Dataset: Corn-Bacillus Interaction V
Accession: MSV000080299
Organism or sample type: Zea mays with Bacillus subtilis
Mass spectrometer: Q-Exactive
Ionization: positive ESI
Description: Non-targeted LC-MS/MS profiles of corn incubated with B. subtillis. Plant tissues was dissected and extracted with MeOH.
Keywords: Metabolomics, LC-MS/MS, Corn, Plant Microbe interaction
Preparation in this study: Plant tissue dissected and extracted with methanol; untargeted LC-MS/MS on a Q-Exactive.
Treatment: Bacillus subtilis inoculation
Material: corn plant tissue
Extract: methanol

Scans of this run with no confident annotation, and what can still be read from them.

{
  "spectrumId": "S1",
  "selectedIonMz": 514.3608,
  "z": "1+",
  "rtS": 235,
  "peak_list": [[131.0704, 1000, "C6H11O3+"], [177.0554, 185, "C10H9O3+"], [103.0765, 109], [117.0923, 51], [132.0744, 38], [447.3497, 36], [145.0299, 36], [189.1139, 33], [232.9321, 24], [431.1464, 23]]
}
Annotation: Best ion formula, uncertain: C24H52NO10+.
Structure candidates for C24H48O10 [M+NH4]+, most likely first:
- CCCCCCOCCOCCOCCOCCOCCOCCOCCOCCC(=O)OC: 11%
- other: 89%

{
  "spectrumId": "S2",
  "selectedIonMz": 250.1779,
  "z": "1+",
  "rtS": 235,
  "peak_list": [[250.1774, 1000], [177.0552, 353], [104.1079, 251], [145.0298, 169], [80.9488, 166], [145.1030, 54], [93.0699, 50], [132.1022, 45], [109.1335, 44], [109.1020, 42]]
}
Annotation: Best ion formula, uncertain: C13H25NNaO2+. Another ion of the same compound would help confirm this.

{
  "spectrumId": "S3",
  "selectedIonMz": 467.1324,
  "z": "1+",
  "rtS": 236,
  "peak_list": [[467.1327, 1000, "precursor"], [105.0699, 980, "C8H9+"], [121.0655, 149, "C8H9O+"], [205.0264, 59], [106.0742, 55], [80.9485, 54], [185.9200, 52], [95.9138, 50]]
}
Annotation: [M+Na]+ of C23H24O9; best candidate, uncertain: Diferuloyl glycerol, COc1cc(C=CC(=O)OCC(O)COC(=O)C=Cc2ccc(O)c(OC)c2)ccc1O. Another ion of the same compound would help confirm this.

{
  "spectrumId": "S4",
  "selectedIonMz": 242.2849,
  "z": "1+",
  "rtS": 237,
  "peak_list": [[242.2844, 1000, "precursor"], [142.1592, 101, "C9H20N+"], [186.2218, 57, "C12H28N+"], [184.2082, 13], [197.0142, 12], [177.9827, 10], [122.0614, 10], [100.1130, 9, "C6H14N+"], [143.1645, 8], [215.0256, 8]]
}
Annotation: Ion formula C16H36N+; adduct and structure open. A better scan would help confirm this.

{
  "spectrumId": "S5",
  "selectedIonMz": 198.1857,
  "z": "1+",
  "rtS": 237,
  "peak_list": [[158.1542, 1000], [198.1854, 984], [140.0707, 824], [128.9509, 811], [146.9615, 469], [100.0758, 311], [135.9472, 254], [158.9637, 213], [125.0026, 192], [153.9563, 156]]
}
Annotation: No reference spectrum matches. No formula scored well. Low-mass fragments fit 158.1542 C9H20NO+.

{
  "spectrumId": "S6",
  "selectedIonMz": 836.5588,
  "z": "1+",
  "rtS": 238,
  "peak_list": [[117.0911, 1000, "C6H13O2+"], [177.0550, 566, "C10H9O3+"], [175.1330, 389, "C9H19O3+"], [575.5034, 232, "C37H67O4+"], [576.5184, 197, "C33H70NO6+"], [127.0404, 186], [233.1781, 161, "C15H23NO+•"], [115.0766, 158], [95.0866, 131], [81.0707, 122, "C6H9+"]]
}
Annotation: Best ion formula, uncertain: C39H82NO17+.

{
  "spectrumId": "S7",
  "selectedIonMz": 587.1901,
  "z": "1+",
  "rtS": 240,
  "peak_list": [[587.1890, 1000, "precursor"], [167.0705, 308, "C9H11O3+"], [423.1437, 292], [140.0701, 122], [107.0499, 58, "C7H7O+"], [89.0604, 53, "C4H9O2+"], [509.5307, 41], [196.8430, 39], [343.2959, 39], [215.0697, 38, "C13H11O3+"]]
}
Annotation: Likely formula C31H32O10 ([M+Na]+, ion C31H32NaO10+). Another ion of the same compound would help confirm this.

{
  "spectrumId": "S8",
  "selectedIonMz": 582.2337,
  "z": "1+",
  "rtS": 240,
  "peak_list": [[147.0442, 1000, "C9H7O2+"], [167.0704, 214, "C9H11O3+"], [383.1491, 188, "C22H23O6+"], [351.1229, 132, "C21H19O5+"], [148.0476, 130], [119.0506, 99], [247.0994, 82], [323.1301, 60], [187.0783, 40], [384.1604, 32]]
}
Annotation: Likely formula C31H32O10 ([M+NH4]+, ion C31H36NO10+).

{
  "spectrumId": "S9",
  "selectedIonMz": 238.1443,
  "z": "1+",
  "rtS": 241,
  "peak_list": [[178.1228, 1000, "C11H16NO+"], [238.1439, 775, "precursor"], [179.1262, 133], [136.1122, 41, "C9H14N+"], [137.0963, 39], [109.0649, 39]]
}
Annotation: Likely formula C13H19NO3 ([M+H]+, ion C13H20NO3+).

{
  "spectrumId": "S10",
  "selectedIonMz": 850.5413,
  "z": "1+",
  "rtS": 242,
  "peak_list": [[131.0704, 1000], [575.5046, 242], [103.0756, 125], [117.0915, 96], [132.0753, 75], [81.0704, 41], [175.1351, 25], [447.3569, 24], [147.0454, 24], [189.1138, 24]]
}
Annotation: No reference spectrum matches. No formula scored well. Low-mass fragments fit 117.0915 C6H13O2+, 103.0756 C5H11O2+.

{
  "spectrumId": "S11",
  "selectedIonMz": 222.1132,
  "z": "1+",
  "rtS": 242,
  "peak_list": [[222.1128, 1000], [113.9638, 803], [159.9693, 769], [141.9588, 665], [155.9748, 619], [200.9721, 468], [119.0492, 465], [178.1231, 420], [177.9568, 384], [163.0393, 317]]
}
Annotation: Best ion formula, uncertain: C12H16NO3+. A better scan would help confirm this. Some main peaks are unassigned, so the spectrum may be mixed.

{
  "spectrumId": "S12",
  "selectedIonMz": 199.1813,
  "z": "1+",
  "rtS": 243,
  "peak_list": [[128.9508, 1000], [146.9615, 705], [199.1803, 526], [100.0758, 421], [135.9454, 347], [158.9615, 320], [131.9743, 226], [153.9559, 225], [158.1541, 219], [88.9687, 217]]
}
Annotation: Best ion formula, uncertain: C11H23N2O+. This spectrum alone may not be enough to confirm it. Some main peaks are unassigned, so the spectrum may be mixed.

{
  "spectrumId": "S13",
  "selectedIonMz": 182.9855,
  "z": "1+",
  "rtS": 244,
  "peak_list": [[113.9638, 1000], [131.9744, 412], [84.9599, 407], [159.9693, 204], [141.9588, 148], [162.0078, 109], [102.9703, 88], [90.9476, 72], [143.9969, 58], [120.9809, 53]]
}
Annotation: Reads as inorganic or metal-containing ion.

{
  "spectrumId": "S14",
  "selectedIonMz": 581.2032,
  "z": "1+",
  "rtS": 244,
  "peak_list": [[147.0442, 1000, "C9H7O2+"], [209.0810, 568, "C11H13O4+"], [149.0598, 337, "C9H9O2+"], [177.0549, 260, "C10H9O3+"], [181.0862, 246, "C10H13O3+"], [121.0648, 179, "C8H9O+"], [417.1547, 154, "C22H25O8+"], [207.1047, 129], [119.0495, 128, "C8H7O+"], [153.0932, 105]]
}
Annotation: Best ion formula, uncertain: C31H33O11+.

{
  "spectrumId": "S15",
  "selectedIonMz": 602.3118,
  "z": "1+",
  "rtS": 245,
  "peak_list": [[455.2576, 1000, "C23H39N2O5S+"], [456.2609, 337], [242.1211, 241, "C12H20NO2S+"], [344.1405, 164, "C15H24N2O5S+•"], [352.2308, 144, "C20H34NO2S+"], [232.0704, 112, "C11H10N3O3+"], [393.0950, 75, "C14H21N2O9S+"], [277.2152, 71], [81.0702, 68, "C6H9+"], [457.2577, 67]]
}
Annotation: Best ion formula, uncertain: C28H48N3O9S+. Another ion of the same compound would help confirm this.

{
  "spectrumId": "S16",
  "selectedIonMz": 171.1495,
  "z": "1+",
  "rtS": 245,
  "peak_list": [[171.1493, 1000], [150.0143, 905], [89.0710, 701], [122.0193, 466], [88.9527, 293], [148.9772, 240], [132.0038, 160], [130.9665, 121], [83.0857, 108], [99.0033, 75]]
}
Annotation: Best ion formula, uncertain: C9H19N2O+. May be an in-source fragment. Some main peaks are unassigned, so the spectrum may be mixed.

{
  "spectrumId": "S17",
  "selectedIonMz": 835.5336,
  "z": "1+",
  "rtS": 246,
  "peak_list": [[575.5025, 1000, "C37H67O4+"], [576.5072, 468], [81.0703, 338, "C6H9+"], [95.0857, 331, "C7H11+"], [147.0457, 106], [109.1020, 74, "C8H13+"], [79.0551, 74, "C6H7+"], [447.3474, 72, "C28H47O4+"], [97.1020, 71, "C7H13+"], [93.0708, 64, "C7H9+"]]
}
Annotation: Likely formula C43H79O13P ([M+H]+, ion C43H80O13P+).

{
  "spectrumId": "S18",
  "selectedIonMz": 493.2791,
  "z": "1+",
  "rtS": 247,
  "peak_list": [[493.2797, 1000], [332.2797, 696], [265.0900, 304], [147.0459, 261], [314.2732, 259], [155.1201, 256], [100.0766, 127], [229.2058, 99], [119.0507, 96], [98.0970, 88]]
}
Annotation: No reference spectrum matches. No formula scored well. Low-mass fragments fit 100.0766 C5H10NO+, 98.0970 C6H12N+.

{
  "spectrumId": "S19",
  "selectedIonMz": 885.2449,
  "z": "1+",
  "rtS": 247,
  "peak_list": [[885.2437, 1000, "precursor"], [343.0793, 841, "C16H16NaO7+"], [177.0549, 498, "C10H9O3+"], [199.0367, 220, "C10H8NaO3+"], [145.0286, 159, "C9H5O2+"], [344.0826, 136], [597.1581, 117], [149.0213, 86, "C6H6NaO3+"], [385.0881, 79], [579.1441, 74]]
}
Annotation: Tentatively COc1cc(C=CC(=O)OCC2OC(COC(C)=O)(OC3OC(COC(C)=O)C(O)C(OC(C)=O)C3OC(C)=O)C(OC(=O)C=Cc3ccc(O)c(OC)c3)C2O)ccc1O or a related isomer (C40H46O21, [M+Na]+).
Structure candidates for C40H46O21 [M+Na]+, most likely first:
- COc1cc(C=CC(=O)OCC2OC(COC(C)=O)(OC3OC(COC(C)=O)C(OC(C)=O)C(O)C3OC(C)=O)C(OC(=O)C=Cc3ccc(O)c(OC)c3)C2O)ccc1O: 30%
- COc1cc(C=CC(=O)OCC2OC(COC(C)=O)(OC3OC(COC(C)=O)C(O)C(OC(C)=O)C3OC(C)=O)C(OC(=O)C=Cc3ccc(O)c(OC)c3)C2O)ccc1O: 19%
- COc1cc(C=CC(=O)OCC2OC(COC(C)=O)(OC3OC(COC(C)=O)C(OC(C)=O)C(OC(C)=O)C3O)C(OC(=O)C=Cc3ccc(O)c(OC)c3)C2O)ccc1O: 12%
- COc1cc(C=CC(=O)OCC2OC(CO)(OC3OC(COC(C)=O)C(OC(C)=O)C(OC(C)=O)C3OC(C)=O)C(OC(=O)C=Cc3ccc(O)c(OC)c3)C2O)ccc1O: 6%
- other: 33%

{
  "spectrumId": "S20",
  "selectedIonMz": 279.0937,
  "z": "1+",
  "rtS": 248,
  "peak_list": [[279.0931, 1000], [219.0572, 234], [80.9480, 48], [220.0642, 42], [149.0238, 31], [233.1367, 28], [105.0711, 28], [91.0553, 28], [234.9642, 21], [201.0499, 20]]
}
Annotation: Best ion formula, uncertain: C18H16OP+.

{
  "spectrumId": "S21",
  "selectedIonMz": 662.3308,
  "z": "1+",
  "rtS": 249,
  "peak_list": [[515.2789, 1000, "C25H43N2O7S+"], [137.0978, 434], [516.2833, 398], [162.0224, 323, "C5H8NO3S+"], [179.0514, 304, "C8H9N3S+•"], [136.0638, 297, "C7H8N2O+•"], [380.2341, 251], [233.0625, 248], [76.0225, 216, "C2H6NS+"], [587.3115, 203]]
}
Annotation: Best ion formula, uncertain: C30H52N3O11S+.

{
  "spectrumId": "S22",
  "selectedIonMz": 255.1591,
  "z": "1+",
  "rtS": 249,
  "peak_list": [[195.1381, 1000, "C12H19O2+"], [109.1013, 166, "C8H13+"], [196.1415, 160], [139.0755, 130, "C8H11O2+"], [151.1484, 126, "C11H19+"], [149.1327, 124, "C11H17+"], [255.1591, 91, "precursor"], [167.1432, 84, "C11H19O+"], [137.0962, 65, "C9H13O+"], [95.0856, 59, "C7H11+"]]
}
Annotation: Likely formula C14H22O4 ([M+H]+, ion C14H23O4+).

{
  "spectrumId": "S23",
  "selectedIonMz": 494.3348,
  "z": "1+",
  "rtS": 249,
  "peak_list": [[332.2795, 1000, "C18H38NO4+"], [494.3356, 487, "precursor"], [314.2684, 393, "C18H36NO3+"], [333.2828, 257], [90.0559, 120, "C3H8NO2+"], [315.2781, 108], [85.0294, 76, "C4H5O2+"], [332.2427, 48, "C17H34NO5+"], [296.2601, 42, "C18H34NO2+"], [95.0865, 33]]
}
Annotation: Likely formula C24H47NO9 ([M+H]+, ion C24H48NO9+).

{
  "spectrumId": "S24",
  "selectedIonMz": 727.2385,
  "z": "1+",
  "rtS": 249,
  "peak_list": [[147.0442, 1000, "C9H7O2+"], [245.0810, 779, "C14H13O4+"], [167.0706, 159, "C9H11O3+"], [399.1439, 138, "C22H23O7+"], [367.1176, 127, "C21H19O6+"], [246.0843, 115], [339.1228, 81, "C20H19O5+"], [119.0507, 80], [148.0495, 80], [181.0524, 66]]
}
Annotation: Likely formula C40H38O13 ([M+H]+, ion C40H39O13+).
Structure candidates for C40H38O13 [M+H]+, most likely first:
- COc1cc(C2OC(c3cc(OC)c(O)c(OC)c3)C(COC(=O)C=Cc3ccc(O)cc3)C2COC(=O)C=Cc2ccc(O)cc2)cc(C=O)c1O: 10%
- other: 90%

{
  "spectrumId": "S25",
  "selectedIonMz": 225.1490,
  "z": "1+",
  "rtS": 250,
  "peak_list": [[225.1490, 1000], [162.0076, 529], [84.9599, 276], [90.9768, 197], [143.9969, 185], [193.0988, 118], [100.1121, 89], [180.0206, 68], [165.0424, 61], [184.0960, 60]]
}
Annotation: Best ion formula, uncertain: C13H21O3+. A better scan would help confirm this. Some main peaks are unassigned, so the spectrum may be mixed.

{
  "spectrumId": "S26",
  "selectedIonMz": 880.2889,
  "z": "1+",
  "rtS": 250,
  "peak_list": [[177.0547, 1000, "C10H9O3+"], [109.0285, 162, "C6H5O2+"], [145.0285, 156, "C9H5O2+"], [169.0497, 154, "C8H9O4+"], [178.0581, 109], [127.0390, 85, "C6H7O3+"], [345.0972, 76, "C18H17O7+"], [303.0858, 47, "C16H15O6+"], [285.0753, 30], [557.1661, 25]]
}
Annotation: Tentatively COc1cc(C=CC(=O)OCC2OC(COC(C)=O)(OC3OC(COC(C)=O)C(O)C(OC(C)=O)C3OC(C)=O)C(OC(=O)C=Cc3ccc(O)c(OC)c3)C2O)ccc1O or a related isomer (C40H46O21, [M+NH4]+). Likely class: Carboxylic acids and derivatives.
Structure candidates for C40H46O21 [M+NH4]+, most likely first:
- COc1cc(C=CC(=O)OCC2OC(COC(C)=O)(OC3OC(COC(C)=O)C(OC(C)=O)C(O)C3OC(C)=O)C(OC(=O)C=Cc3ccc(O)c(OC)c3)C2O)ccc1O: 30%
- COc1cc(C=CC(=O)OCC2OC(COC(C)=O)(OC3OC(COC(C)=O)C(O)C(OC(C)=O)C3OC(C)=O)C(OC(=O)C=Cc3ccc(O)c(OC)c3)C2O)ccc1O: 19%
- COc1cc(C=CC(=O)OCC2OC(COC(C)=O)(OC3OC(COC(C)=O)C(OC(C)=O)C(OC(C)=O)C3O)C(OC(=O)C=Cc3ccc(O)c(OC)c3)C2O)ccc1O: 9%
- other: 42%

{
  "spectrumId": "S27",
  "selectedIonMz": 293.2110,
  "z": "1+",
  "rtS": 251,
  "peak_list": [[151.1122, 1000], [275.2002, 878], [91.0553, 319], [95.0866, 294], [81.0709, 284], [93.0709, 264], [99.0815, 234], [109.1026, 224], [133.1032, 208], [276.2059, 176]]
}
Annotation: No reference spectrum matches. No formula scored well. Losses from the precursor: H2O to 275.2002. Low-mass fragments fit 151.1122 C10H15O+.

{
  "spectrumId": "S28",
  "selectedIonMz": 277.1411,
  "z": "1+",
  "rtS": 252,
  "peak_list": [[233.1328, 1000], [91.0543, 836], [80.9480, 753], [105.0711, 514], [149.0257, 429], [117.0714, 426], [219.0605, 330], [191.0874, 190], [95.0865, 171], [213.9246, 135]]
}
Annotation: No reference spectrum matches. No formula scored well. Low-mass fragments fit 95.0865 C7H11+, 91.0543 C7H7+. Possible markers: 91.0543 (benzyl or tropylium).

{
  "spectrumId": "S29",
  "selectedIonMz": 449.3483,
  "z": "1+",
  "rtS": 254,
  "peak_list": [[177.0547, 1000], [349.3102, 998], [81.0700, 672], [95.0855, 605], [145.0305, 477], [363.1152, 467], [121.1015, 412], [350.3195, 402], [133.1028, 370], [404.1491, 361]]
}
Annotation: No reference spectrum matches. No formula scored well. Low-mass fragments fit 121.1015 C9H13+, 95.0855 C7H11+, 81.0700 C6H9+.

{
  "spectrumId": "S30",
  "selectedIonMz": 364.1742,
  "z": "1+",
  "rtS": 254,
  "peak_list": [[364.1742, 1000, "precursor"], [304.1516, 303, "C15H23NNaO4+"], [162.1287, 236, "C11H16N+"], [307.2766, 184], [126.0540, 161, "C6H8NO2+"], [149.0251, 48], [262.2167, 45], [240.2347, 43], [282.9075, 39], [126.0459, 32, "C10H6+•"]]
}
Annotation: Best ion formula, uncertain: C17H27NNaO6+.

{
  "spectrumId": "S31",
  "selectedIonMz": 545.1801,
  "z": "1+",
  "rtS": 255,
  "peak_list": [[161.0599, 1000, "C10H9O2+"], [147.0441, 987, "C9H7O2+"], [133.0650, 321, "C9H9O+"], [193.0889, 319], [381.1315, 219], [383.1489, 182], [191.0702, 160, "C11H11O3+"], [215.0686, 152, "C11H12NaO3+"], [105.0711, 109], [162.0656, 105]]
}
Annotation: Likely formula C29H30O9 ([M+Na]+, ion C29H30NaO9+). A better scan would help confirm this.

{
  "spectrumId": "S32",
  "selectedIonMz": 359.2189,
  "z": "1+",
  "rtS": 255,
  "peak_list": [[162.1279, 1000, "C11H16N+"], [282.1698, 191, "C15H24NO4+"], [163.1335, 127], [206.9310, 92], [79.0550, 56, "C6H7+"], [145.1030, 47], [106.0662, 41, "C7H8N+"], [133.0905, 41], [224.9432, 37], [107.0866, 32]]
}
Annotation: Best ion formula, uncertain: C17H31N2O6+. Another ion of the same compound would help confirm this.

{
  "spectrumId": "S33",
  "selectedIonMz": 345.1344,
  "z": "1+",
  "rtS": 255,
  "peak_list": [[313.1066, 1000, "C18H17O5+"], [314.1121, 301], [191.0704, 187, "C11H11O3+"], [345.1349, 183, "precursor"], [131.0492, 139, "C9H7O+"], [253.0898, 111], [285.1162, 110], [295.1016, 108], [267.1050, 95], [241.2401, 94]]
}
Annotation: Ion formula C19H21O6+; adduct and structure open. A better scan would help confirm this.

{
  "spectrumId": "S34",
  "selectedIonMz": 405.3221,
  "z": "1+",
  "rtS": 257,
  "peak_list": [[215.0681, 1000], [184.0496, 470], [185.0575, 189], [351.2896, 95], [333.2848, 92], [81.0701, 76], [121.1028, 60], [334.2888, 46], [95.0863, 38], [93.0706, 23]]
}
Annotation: Ion formula C22H45O6+; adduct and structure open. A better scan would help confirm this. Some main peaks are unassigned, so the spectrum may be mixed.
